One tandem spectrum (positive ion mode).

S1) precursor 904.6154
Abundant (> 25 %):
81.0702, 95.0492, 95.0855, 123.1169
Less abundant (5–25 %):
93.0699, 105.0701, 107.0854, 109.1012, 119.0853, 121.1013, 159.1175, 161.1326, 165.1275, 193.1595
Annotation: Small ions: 161.1326 C12H17+, 159.1175 C12H15+, 123.1169 C9H15+, 121.1013 C9H13+, 119.0853 C9H11+, 109.1012 C8H13+, 107.0854 C8H11+, 105.0701 C8H9+, 95.0855 C7H11+, 95.0492 C6H7O+, 93.0699 C7H9+, 81.0702 C6H9+. No formula scored well. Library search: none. tR 340 s.

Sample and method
Source given for the study: environmental samples
Instrument: Q Exactive
Preparation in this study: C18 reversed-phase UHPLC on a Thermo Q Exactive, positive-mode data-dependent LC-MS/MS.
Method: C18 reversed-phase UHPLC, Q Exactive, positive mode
Dataset: EMP 500 Metabolomics
Keywords: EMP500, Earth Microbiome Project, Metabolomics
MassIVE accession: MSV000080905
